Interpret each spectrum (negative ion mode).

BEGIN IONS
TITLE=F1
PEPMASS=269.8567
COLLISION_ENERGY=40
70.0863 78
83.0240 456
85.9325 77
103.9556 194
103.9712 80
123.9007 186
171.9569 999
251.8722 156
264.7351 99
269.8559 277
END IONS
Likely inorganic or metal-containing ion. Estimated probability 0.80. RT = 0.0 min

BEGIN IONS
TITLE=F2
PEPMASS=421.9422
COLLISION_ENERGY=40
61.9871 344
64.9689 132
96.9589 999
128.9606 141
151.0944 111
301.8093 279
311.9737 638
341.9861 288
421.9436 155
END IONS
Likely inorganic or metal-containing ion. Estimated probability 0.65. RT = 0.4 min

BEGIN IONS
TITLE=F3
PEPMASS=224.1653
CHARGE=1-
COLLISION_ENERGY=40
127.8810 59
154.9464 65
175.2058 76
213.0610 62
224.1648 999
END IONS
Tentative composition C13H22NO2-. This ion alone may not settle the call. RT = 0.6 min

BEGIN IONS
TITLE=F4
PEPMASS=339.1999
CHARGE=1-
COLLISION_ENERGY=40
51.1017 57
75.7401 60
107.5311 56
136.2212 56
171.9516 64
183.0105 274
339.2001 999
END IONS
Tentative composition C19H31O3S-. This scan alone may not settle the call. RT = 1.0 min

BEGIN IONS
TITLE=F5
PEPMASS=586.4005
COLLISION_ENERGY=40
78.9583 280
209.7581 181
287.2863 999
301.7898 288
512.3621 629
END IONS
No confident formula. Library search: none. RT = 1.8 min

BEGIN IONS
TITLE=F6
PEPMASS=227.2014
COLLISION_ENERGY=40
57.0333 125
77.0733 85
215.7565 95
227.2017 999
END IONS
Tentative composition C14H27O2-. RT = 1.8 min

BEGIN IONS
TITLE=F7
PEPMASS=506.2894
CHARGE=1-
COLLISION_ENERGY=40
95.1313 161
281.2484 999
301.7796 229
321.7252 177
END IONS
Ion C24H45NO8P-, likely [M-H]- of C24H46NO8P; structure open. This scan alone may not settle the call. Estimated probability 0.90. RT = 2.0 min.
Peaks:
- 281.2484 C18H33O2-

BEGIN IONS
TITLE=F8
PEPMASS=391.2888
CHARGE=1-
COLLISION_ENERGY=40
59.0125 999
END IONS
Tentative composition C21H43O4S-. This ion alone may not settle the call. RT = 2.8 min

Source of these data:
MS platform: Thermo Q Exactive HF hybrid Orbitrap
Study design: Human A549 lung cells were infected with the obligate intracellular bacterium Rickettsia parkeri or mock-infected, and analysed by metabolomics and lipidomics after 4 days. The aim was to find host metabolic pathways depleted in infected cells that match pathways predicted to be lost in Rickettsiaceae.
Sample: run type: blank
Study: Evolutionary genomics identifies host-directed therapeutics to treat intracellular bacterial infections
